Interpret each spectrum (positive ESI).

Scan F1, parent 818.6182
299.294 (rel. 5) "C19H39O2+"
177.112 (rel. 21) "C8H17O4+"
133.086 (rel. 54) "C6H13O3+"
131.070 (rel. 4)
130.086 (rel. 8)
117.091 (rel. 11) "C6H13O2+"
97.101 (rel. 6) "C7H13+"
89.060 (rel. 100) "C4H9O2+"
87.044 (rel. 14) "C4H7O2+"
85.101 (rel. 19) "C6H13+"
83.085 (rel. 5) "C6H11+"
73.065 (rel. 10) "C4H9O+"
71.086 (rel. 25) "C5H11+"
57.070 (rel. 21) "C4H9+"
-> Tentatively CCCCCCCCCCCCCCCOCCOCCOCCOCCOCCOCCOCCOCCOCCOCCOCCOCCOCCO or a related isomer (C41H84O14, [M+NH4]+). Class: Organooxygen compounds. Confidence 0.51. Observed at 494 s.
Ranked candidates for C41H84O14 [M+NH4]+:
CCCCCCCCCCCCCCCOCCOCCOCCOCCOCCOCCOCCOCCOCCOCCOCCOCCOCCO 51%
something else 49%

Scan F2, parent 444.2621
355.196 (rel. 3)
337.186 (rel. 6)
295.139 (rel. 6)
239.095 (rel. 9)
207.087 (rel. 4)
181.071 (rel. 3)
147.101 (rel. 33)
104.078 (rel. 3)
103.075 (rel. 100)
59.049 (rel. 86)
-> Small ions: 147.101 C7H15O3+, 103.075 C5H11O2+, 59.049 C3H7O+. Ranked ion formulas (unconfirmed): C19H42NO8S+ (score 0.24, explains 87%). Observed at 495 s.

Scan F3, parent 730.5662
299.294 (rel. 5) "C19H39O2+"
221.138 (rel. 4) "C10H21O5+"
177.112 (rel. 20) "C8H17O4+"
133.086 (rel. 53) "C6H13O3+"
130.086 (rel. 8)
117.091 (rel. 9) "C6H13O2+"
97.101 (rel. 6) "C7H13+"
89.060 (rel. 100) "C4H9O2+"
87.044 (rel. 12) "C4H7O2+"
85.101 (rel. 19) "C6H13+"
83.085 (rel. 4) "C6H11+"
73.065 (rel. 9) "C4H9O+"
71.086 (rel. 27) "C5H11+"
57.070 (rel. 24) "C4H9+"
-> Ion formula probably C37H80NO12+. Confidence 0.58. Observed at 497 s.
Ranked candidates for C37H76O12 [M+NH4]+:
CCCCCCCCCCCCCCCOCCOCCOCCOCCOCCOCCOCCOCCOCCOCCOCCO 50%
something else 50%

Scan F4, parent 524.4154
256.235 (rel. 9)
255.231 (rel. 100) "C16H31O2+"
147.101 (rel. 2)
133.086 (rel. 4)
103.075 (rel. 7) "C5H11O2+"
89.060 (rel. 9)
87.044 (rel. 16) "C4H7O2+"
85.101 (rel. 2)
71.085 (rel. 4)
59.049 (rel. 7) "C3H7O+"
57.070 (rel. 4)
-> C27H58NO8+; most likely C27H54O8 as [M+NH4]+. No structure assigned. A better scan would help confirm this. Confidence 0.86. Observed at 497 s.

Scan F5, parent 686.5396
669.514 (rel. 5) "C35H73O11+ (loss of NH3)"
299.294 (rel. 6) "C19H39O2+"
221.138 (rel. 4) "C10H21O5+"
177.112 (rel. 22) "C8H17O4+"
133.086 (rel. 57) "C6H13O3+"
130.086 (rel. 8)
117.091 (rel. 8) "C6H13O2+"
97.101 (rel. 6) "C7H13+"
89.060 (rel. 100) "C4H9O2+"
87.044 (rel. 9) "C4H7O2+"
85.101 (rel. 20) "C6H13+"
73.065 (rel. 9) "C4H9O+"
71.086 (rel. 28) "C5H11+"
57.070 (rel. 24) "C4H9+"
-> Tentatively CCCCCCCCCCCCCCCOCCOCCOCCOCCOCCOCCOCCOCCOCCOCCO or a related isomer (C35H72O11, [M+NH4]+). Confidence 0.52. Observed at 498 s.
Ranked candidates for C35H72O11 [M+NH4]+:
CCCCCCCCCCCCCCCOCCOCCOCCOCCOCCOCCOCCOCCOCCOCCO 40%
something else 60%

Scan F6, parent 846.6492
231.195 (rel. 5) "C13H27O3+"
175.133 (rel. 3)
173.153 (rel. 33) "C10H21O2+"
117.091 (rel. 12) "C6H13O2+"
115.112 (rel. 24) "C7H15O+"
101.096 (rel. 4)
100.076 (rel. 3)
89.060 (rel. 3)
59.049 (rel. 100) "C3H7O+"
-> C43H92NO14+; most likely C43H88O14 as [M+NH4]+. No structure assigned. Class: Organooxygen compounds. A better scan would help confirm this. Confidence 0.77. Observed at 502 s.
Ranked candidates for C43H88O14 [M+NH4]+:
CCCCCCCCCCCCOCC(C)OCC(C)OCC(C)OCC(C)OCC(C)OCCOCCOCCOCCOCCOCCOCCOCCO (in silico) 10%
something else 90%

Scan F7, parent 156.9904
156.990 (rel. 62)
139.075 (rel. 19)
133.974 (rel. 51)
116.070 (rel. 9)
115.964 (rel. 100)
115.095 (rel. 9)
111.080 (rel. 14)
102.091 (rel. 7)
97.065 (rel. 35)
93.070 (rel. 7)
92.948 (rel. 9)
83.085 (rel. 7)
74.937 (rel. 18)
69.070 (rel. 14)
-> No confident match or formula. Observed at 502 s.

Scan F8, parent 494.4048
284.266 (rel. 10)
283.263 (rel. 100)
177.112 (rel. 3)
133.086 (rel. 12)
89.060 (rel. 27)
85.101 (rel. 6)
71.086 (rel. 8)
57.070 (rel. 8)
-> Ion formula probably C26H56NO7+. Much of the strong signal is not assigned to this ion. Observed at 504 s.

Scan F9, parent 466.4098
450.387 (rel. 5)
449.383 (rel. 27) "C25H53O6+ (loss of NH3)"
239.149 (rel. 30) "C10H23O6+"
177.112 (rel. 12)
151.096 (rel. 5) "C6H15O4+"
133.086 (rel. 57)
130.086 (rel. 7)
97.101 (rel. 4) "C7H13+"
89.060 (rel. 100)
85.101 (rel. 20) "C6H13+"
83.085 (rel. 4)
73.065 (rel. 4)
71.085 (rel. 27) "C5H11+"
57.070 (rel. 23) "C4H9+"
-> Tentatively CCCCCCCCCCCCCCCOCCOCCOCCOCCOCCO or a related isomer (C25H52O6, [M+NH4]+). Confidence 0.52. Observed at 506 s.
Ranked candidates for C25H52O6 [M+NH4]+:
CCCCCCCCCCCCCCCOCCOCCOCCOCCOCCO 52%
something else 48%

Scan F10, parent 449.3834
283.263 (rel. 31)
239.149 (rel. 13) "C10H23O6+"
195.123 (rel. 4)
177.112 (rel. 8)
133.086 (rel. 48)
130.086 (rel. 8)
107.070 (rel. 4)
97.101 (rel. 4) "C7H13+"
89.060 (rel. 100)
85.101 (rel. 20) "C6H13+"
83.085 (rel. 4) "C6H11+"
73.065 (rel. 4) "C4H9O+"
71.085 (rel. 29) "C5H11+"
57.070 (rel. 27) "C4H9+"
-> Tentatively CCCCCCCCCCCCCCCOCCOCCOCCOCCOCCO or a related isomer (C25H52O6, [M+H]+). Confidence 0.62. Observed at 506 s.
Ranked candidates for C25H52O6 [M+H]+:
CCCCCCCCCCCCCCCOCCOCCOCCOCCOCCO 62%
something else 38%

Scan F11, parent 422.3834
406.360 (rel. 5)
405.357 (rel. 31) "C23H49O5+ (loss of NH3)"
196.126 (rel. 3)
195.123 (rel. 53) "C8H19O5+"
177.112 (rel. 10)
151.096 (rel. 7) "C6H15O4+"
133.086 (rel. 44)
130.086 (rel. 7)
107.070 (rel. 8) "C4H11O3+"
97.101 (rel. 4)
89.060 (rel. 100)
85.101 (rel. 19) "C6H13+"
71.086 (rel. 27) "C5H11+"
57.070 (rel. 24) "C4H9+"
-> [M+NH4]+ of C23H48O5; probably 2-[2-[2-(2-pentadecoxyethoxy)ethoxy]ethoxy]ethanol, CCCCCCCCCCCCCCCOCCOCCOCCOCCO or a near isomer. Class: Organooxygen compounds. Confidence 0.70. Observed at 507 s.
Ranked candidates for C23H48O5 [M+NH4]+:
2-[2-[2-(2-pentadecoxyethoxy)ethoxy]ethoxy]ethanol, CCCCCCCCCCCCCCCOCCOCCOCCOCCO 70%
something else 30%

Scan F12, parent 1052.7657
1052.772 (rel. 11) "C52H110NO19+ precursor"
313.310 (rel. 6) "C20H41O2+"
221.138 (rel. 4)
177.112 (rel. 21) "C8H17O4+"
175.096 (rel. 4) "C8H15O4+"
133.086 (rel. 60) "C6H13O3+"
131.070 (rel. 6) "C6H11O3+"
130.086 (rel. 9)
117.091 (rel. 13) "C6H13O2+"
97.101 (rel. 7) "C7H13+"
89.060 (rel. 100) "C4H9O2+"
87.044 (rel. 23) "C4H7O2+"
85.101 (rel. 17) "C6H13+"
73.065 (rel. 8) "C4H9O+"
-> Tentatively CCCCCCCCCCCCCCCCOCCOCCOCCOCCOCCOCCOCCOCCOCCOCCOCCOCCOCCOCCOCCOCCOCCOCCO or a related isomer (C52H106O19, [M+NH4]+). Confidence 0.68. Observed at 508 s.
Ranked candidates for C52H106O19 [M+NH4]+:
CCCCCCCCCCCCCCCCOCCOCCOCCOCCOCCOCCOCCOCCOCCOCCOCCOCCOCCOCCOCCOCCOCCOCCO 68%
something else 32%

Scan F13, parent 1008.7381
1008.745 (rel. 9) "C50H106NO18+ precursor"
313.310 (rel. 6) "C20H41O2+"
177.112 (rel. 22) "C8H17O4+"
133.086 (rel. 57) "C6H13O3+"
131.070 (rel. 5) "C6H11O3+"
130.086 (rel. 8)
117.091 (rel. 13) "C6H13O2+"
97.101 (rel. 6) "C7H13+"
89.060 (rel. 100) "C4H9O2+"
87.044 (rel. 18) "C4H7O2+"
85.101 (rel. 17) "C6H13+"
83.085 (rel. 5) "C6H11+"
73.065 (rel. 9) "C4H9O+"
71.086 (rel. 20) "C5H11+"
-> Tentatively CCCCCCCCCCCCCCCCOCCOCCOCCOCCOCCOCCOCCOCCOCCOCCOCCOCCOCCOCCOCCOCCOCCO or a related isomer (C50H102O18, [M+NH4]+). Confidence 0.55. Observed at 509 s.
Ranked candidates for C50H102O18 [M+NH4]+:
CCCCCCCCCCCCCCCCOCCOCCOCCOCCOCCOCCOCCOCCOCCOCCOCCOCCOCCOCCOCCOCCOCCO 55%
something else 45%

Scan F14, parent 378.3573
362.334 (rel. 3)
361.331 (rel. 19) "C21H45O4+ (loss of NH3)"
337.104 (rel. 4)
152.100 (rel. 3)
151.096 (rel. 78) "C6H15O4+"
133.086 (rel. 25)
130.086 (rel. 8)
107.070 (rel. 7) "C4H11O3+"
97.101 (rel. 3)
89.060 (rel. 100)
85.101 (rel. 19) "C6H13+"
83.085 (rel. 3)
71.086 (rel. 25) "C5H11+"
57.070 (rel. 25) "C4H9+"
-> Tentatively 2-[2-(2-pentadecoxyethoxy)ethoxy]ethanol, CCCCCCCCCCCCCCCOCCOCCOCCO or a related isomer (C21H44O4, [M+NH4]+). Confidence 0.64. Observed at 509 s.
Ranked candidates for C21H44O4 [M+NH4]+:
2-[2-(2-pentadecoxyethoxy)ethoxy]ethanol, CCCCCCCCCCCCCCCOCCOCCOCCO 64%
something else 36%

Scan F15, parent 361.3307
151.096 (rel. 39) "C6H15O4+"
133.086 (rel. 21)
130.086 (rel. 10)
107.070 (rel. 7) "C4H11O3+"
97.101 (rel. 3)
90.063 (rel. 3)
89.060 (rel. 100)
85.101 (rel. 19) "C6H13+"
83.085 (rel. 3)
71.086 (rel. 29) "C5H11+"
69.070 (rel. 2)
57.070 (rel. 26) "C4H9+"
-> Tentatively 2-[2-(2-pentadecoxyethoxy)ethoxy]ethanol, CCCCCCCCCCCCCCCOCCOCCOCCO or a related isomer (C21H44O4, [M+H]+). Class: Organooxygen compounds. Confidence 0.67. Observed at 510 s.
Ranked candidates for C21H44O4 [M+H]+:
2-[2-(2-pentadecoxyethoxy)ethoxy]ethanol, CCCCCCCCCCCCCCCOCCOCCOCCO 67%
something else 33%

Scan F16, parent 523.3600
523.360 (rel. 100) "C28H52NaO7+ precursor"
313.273 (rel. 8) "C19H37O3+"
297.279 (rel. 2) "C19H37O2+"
267.120 (rel. 3) "C12H20NaO5+"
211.094 (rel. 20) "C9H16NaO4+"
133.086 (rel. 2)
95.085 (rel. 2) "C7H11+"
89.060 (rel. 6)
85.101 (rel. 3) "C6H13+"
83.085 (rel. 2) "C6H11+"
81.070 (rel. 2) "C6H9+"
71.086 (rel. 4) "C5H11+"
59.049 (rel. 2) "C3H7O+"
57.070 (rel. 5) "C4H9+"
-> Ion formula probably C28H52NaO7+. Observed at 512 s.

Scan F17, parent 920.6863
920.691 (rel. 7) "C46H98NO16+ precursor"
313.310 (rel. 6) "C20H41O2+"
177.112 (rel. 22) "C8H17O4+"
133.086 (rel. 56) "C6H13O3+"
131.070 (rel. 5) "C6H11O3+"
130.086 (rel. 9)
117.091 (rel. 12) "C6H13O2+"
97.101 (rel. 7) "C7H13+"
89.060 (rel. 100) "C4H9O2+"
87.044 (rel. 16) "C4H7O2+"
85.101 (rel. 18) "C6H13+"
83.085 (rel. 5) "C6H11+"
73.065 (rel. 10) "C4H9O+"
71.086 (rel. 23) "C5H11+"
-> Tentatively CCCCCCCCCCCCCCCCOCCOCCOCCOCCOCCOCCOCCOCCOCCOCCOCCOCCOCCOCCOCCO or a related isomer (C46H94O16, [M+NH4]+). Class: Organooxygen compounds. Confidence 0.51. Observed at 512 s.
Ranked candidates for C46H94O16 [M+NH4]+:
CCCCCCCCCCCCCCCCOCCOCCOCCOCCOCCOCCOCCOCCOCCOCCOCCOCCOCCOCCOCCO 37%
something else 63%

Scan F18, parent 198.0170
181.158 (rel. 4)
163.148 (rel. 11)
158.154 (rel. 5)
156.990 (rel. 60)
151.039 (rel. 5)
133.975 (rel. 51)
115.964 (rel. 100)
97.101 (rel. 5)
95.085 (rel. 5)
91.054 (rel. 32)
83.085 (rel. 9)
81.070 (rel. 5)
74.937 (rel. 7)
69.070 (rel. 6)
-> No annotation. Observed at 513 s.

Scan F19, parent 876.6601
876.664 (rel. 5) "C44H94NO15+ precursor"
313.310 (rel. 6) "C20H41O2+"
177.112 (rel. 20) "C8H17O4+"
133.086 (rel. 56) "C6H13O3+"
131.070 (rel. 4) "C6H11O3+"
130.086 (rel. 8)
117.091 (rel. 12) "C6H13O2+"
97.101 (rel. 6) "C7H13+"
89.060 (rel. 100) "C4H9O2+"
87.044 (rel. 15) "C4H7O2+"
85.101 (rel. 19) "C6H13+"
83.085 (rel. 5) "C6H11+"
73.065 (rel. 10) "C4H9O+"
71.085 (rel. 25) "C5H11+"
-> Tentatively CCCCCCCCCCCCCCCCOCCOCCOCCOCCOCCOCCOCCOCCOCCOCCOCCOCCOCCOCCO or a related isomer (C44H90O15, [M+NH4]+). Confidence 0.52. Observed at 514 s.
Ranked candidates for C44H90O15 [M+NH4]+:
CCCCCCCCCCCCCCCCOCCOCCOCCOCCOCCOCCOCCOCCOCCOCCOCCOCCOCCOCCO 43%
something else 57%

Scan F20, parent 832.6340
832.638 (rel. 5) "C42H90NO14+ precursor"
313.310 (rel. 5) "C20H41O2+"
177.112 (rel. 21) "C8H17O4+"
133.086 (rel. 54) "C6H13O3+"
131.070 (rel. 4)
130.086 (rel. 8)
117.091 (rel. 11) "C6H13O2+"
97.101 (rel. 6) "C7H13+"
89.060 (rel. 100) "C4H9O2+"
87.044 (rel. 13) "C4H7O2+"
85.101 (rel. 19) "C6H13+"
83.085 (rel. 5) "C6H11+"
73.065 (rel. 10) "C4H9O+"
71.086 (rel. 25) "C5H11+"
-> Tentatively CCCCCCCCCCCCCCCCOCCOCCOCCOCCOCCOCCOCCOCCOCCOCCOCCOCCOCCO or a related isomer (C42H86O14, [M+NH4]+). Class: Organooxygen compounds. Confidence 0.56. Observed at 515 s.
Ranked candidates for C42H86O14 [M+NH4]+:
CCCCCCCCCCCCCCCCOCCOCCOCCOCCOCCOCCOCCOCCOCCOCCOCCOCCOCCO 56%
something else 44%

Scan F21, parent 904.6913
904.699 (rel. 5) "C46H98NO15+ precursor"
233.174 (rel. 4)
231.195 (rel. 12) "C13H27O3+"
175.133 (rel. 8) "C9H19O3+"
174.157 (rel. 5)
173.153 (rel. 100) "C10H21O2+"
156.138 (rel. 6) "C9H18NO+"
117.091 (rel. 36) "C6H13O2+"
115.112 (rel. 72) "C7H15O+"
115.075 (rel. 4) "C6H11O2+"
101.096 (rel. 12) "C6H13O+"
100.076 (rel. 6)
97.101 (rel. 4) "C7H13+"
89.060 (rel. 7) "C4H9O2+"
-> Ion formula probably C46H98NO15+. Confidence 0.66. Observed at 516 s.
Ranked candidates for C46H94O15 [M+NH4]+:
CCCCOCC(C)OCC(C)OCC(C)OCC(C)OCC(C)OCC(C)OCC(C)OCC(C)OCC(C)OCC(C)OCC(C)OCC(C)OCC(C)OCC(C)O 43%
CCCCOC(C)COC(C)COC(C)COC(C)COC(C)COC(C)COC(C)COC(C)COC(C)COC(C)COC(C)COC(C)COC(C)COC(C)CO 9%
something else 48%

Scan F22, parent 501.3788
501.377 (rel. 62) "C28H53O7+ precursor"
483.368 (rel. 59) "C28H51O6+ (loss of H2O)"
405.357 (rel. 20) "C23H49O5+ (loss of C5H4O2)"
313.274 (rel. 60) "C19H37O3+"
245.138 (rel. 57) "C12H21O5+"
227.127 (rel. 100) "C12H19O4+"
189.112 (rel. 67) "C9H17O4+"
125.096 (rel. 60) "C8H13O+"
97.101 (rel. 46) "C7H13+"
89.060 (rel. 27)
85.101 (rel. 20) "C6H13+"
83.085 (rel. 26) "C6H11+"
71.086 (rel. 33) "C5H11+"
57.070 (rel. 34) "C4H9+"
-> Ion formula probably C28H53O7+. Observed at 516 s.

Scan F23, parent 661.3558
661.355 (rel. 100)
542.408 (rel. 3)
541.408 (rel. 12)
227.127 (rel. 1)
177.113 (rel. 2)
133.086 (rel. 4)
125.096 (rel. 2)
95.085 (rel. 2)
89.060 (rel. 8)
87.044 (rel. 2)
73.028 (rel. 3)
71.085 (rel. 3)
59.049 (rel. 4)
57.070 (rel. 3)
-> Small ions: 133.086 C6H13O3+, 125.096 C8H13O+, 95.085 C7H11+, 89.060 C4H9O2+, 87.044 C4H7O2+, 73.028 C3H5O2+, 71.085 C5H11+, 59.049 C3H7O+, 57.070 C4H9+. Commonly read as 133.086 (polyethylene glycol unit), 89.060 (polyethylene glycol unit), though other structures fit. Observed at 517 s.

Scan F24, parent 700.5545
683.528 (rel. 5) "C36H75O11+ (loss of NH3)"
313.310 (rel. 5) "C20H41O2+"
177.112 (rel. 20) "C8H17O4+"
133.086 (rel. 55) "C6H13O3+"
130.086 (rel. 8)
117.091 (rel. 8) "C6H13O2+"
97.101 (rel. 7) "C7H13+"
89.060 (rel. 100) "C4H9O2+"
87.044 (rel. 9) "C4H7O2+"
85.101 (rel. 22) "C6H13+"
83.085 (rel. 5) "C6H11+"
73.065 (rel. 9) "C4H9O+"
71.086 (rel. 28) "C5H11+"
57.070 (rel. 26) "C4H9+"
-> Tentatively CCCCCCCCCCCCCCCCOCCOCCOCCOCCOCCOCCOCCOCCOCCOCCO or a related isomer (C36H74O11, [M+NH4]+). Confidence 0.52. Observed at 519 s.
Ranked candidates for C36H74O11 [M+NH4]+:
CCCCCCCCCCCCCCCCOCCOCCOCCOCCOCCOCCOCCOCCOCCOCCO 40%
something else 60%

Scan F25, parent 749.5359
749.534 (rel. 100) "C38H78NaO12+ precursor"
630.460 (rel. 1)
629.457 (rel. 2) "C33H66NaO9+"
133.086 (rel. 1) "C6H13O3+"
89.060 (rel. 2) "C4H9O2+"
87.044 (rel. 1) "C4H7O2+"
71.086 (rel. 1) "C5H11+"
59.049 (rel. 1) "C3H7O+"
57.070 (rel. 1) "C4H9+"
-> Ion formula probably C38H78NaO12+. Another ion of the same compound would help confirm this. Confidence 0.73. Observed at 519 s.

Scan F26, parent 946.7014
946.707 (rel. 9) "C48H100NO16+ precursor"
177.112 (rel. 22) "C8H17O4+"
133.086 (rel. 61) "C6H13O3+"
130.086 (rel. 9)
117.091 (rel. 14) "C6H13O2+"
111.117 (rel. 12) "C8H15+"
97.101 (rel. 20) "C7H13+"
95.085 (rel. 10) "C7H11+"
89.060 (rel. 100) "C4H9O2+"
87.044 (rel. 19) "C4H7O2+"
83.085 (rel. 18) "C6H11+"
81.070 (rel. 10) "C6H9+"
73.065 (rel. 9) "C4H9O+"
69.070 (rel. 15) "C5H9+"
-> Tentatively CCCCCCCCC=CCCCCCCCCOCCOCCOCCOCCOCCOCCOCCOCCOCCOCCOCCOCCOCCOCCOCCO or a related isomer (C48H96O16, [M+NH4]+). Confidence 0.51. Observed at 519 s.
Ranked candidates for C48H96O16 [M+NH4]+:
CCCCCCCCC=CCCCCCCCCOCCOCCOCCOCCOCCOCCOCCOCCOCCOCCOCCOCCOCCOCCOCCO 38%
something else 62%

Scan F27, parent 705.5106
705.509 (rel. 100) "C36H74NaO11+ precursor"
585.433 (rel. 2) "C31H62NaO8+"
133.086 (rel. 1) "C6H13O3+"
89.060 (rel. 2) "C4H9O2+"
87.044 (rel. 1) "C4H7O2+"
71.085 (rel. 1) "C5H11+"
59.049 (rel. 1) "C3H7O+"
57.070 (rel. 1) "C4H9+"
-> Ion formula probably C36H74NaO11+. Another ion of the same compound would help confirm this. Confidence 0.65. Observed at 520 s.

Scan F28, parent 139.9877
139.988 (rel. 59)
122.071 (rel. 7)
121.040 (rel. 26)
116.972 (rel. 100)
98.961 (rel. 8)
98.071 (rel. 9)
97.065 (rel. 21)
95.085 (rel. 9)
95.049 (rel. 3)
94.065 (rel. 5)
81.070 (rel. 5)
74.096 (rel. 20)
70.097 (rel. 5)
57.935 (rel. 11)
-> Reads as inorganic or metal-containing ion. A better scan would help confirm this. Confidence 0.78. Observed at 520 s.

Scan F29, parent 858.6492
177.112 (rel. 23) "C8H17O4+"
133.086 (rel. 59) "C6H13O3+"
130.086 (rel. 8)
117.091 (rel. 10) "C6H13O2+"
111.117 (rel. 11) "C8H15+"
109.101 (rel. 7) "C8H13+"
97.101 (rel. 23) "C7H13+"
95.085 (rel. 11) "C7H11+"
89.060 (rel. 100) "C4H9O2+"
87.044 (rel. 14) "C4H7O2+"
83.085 (rel. 21) "C6H11+"
81.070 (rel. 10) "C6H9+"
73.065 (rel. 8) "C4H9O+"
69.070 (rel. 18) "C5H9+"
-> C44H92NO14+; most likely C44H88O14 as [M+NH4]+. No structure assigned. Confidence 0.90. Observed at 521 s.
Ranked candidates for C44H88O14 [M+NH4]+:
CCCCCCCCC=CCCCCCCCCOCCOCCOCCOCCOCCOCCOCCOCCOCCOCCOCCOCCOCCO (in silico) 14%
something else 86%

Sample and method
Source given for the study: built environment
Instrument: Q Exactive
Preparation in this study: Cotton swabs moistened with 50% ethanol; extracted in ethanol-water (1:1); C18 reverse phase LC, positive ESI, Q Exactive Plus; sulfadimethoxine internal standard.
This injection: surface location: couch_Rarmrest; material: cloth surface swab; method: C18 positive ESI Q Exactive Plus; extract: 50% ethanol; setting: office building
Data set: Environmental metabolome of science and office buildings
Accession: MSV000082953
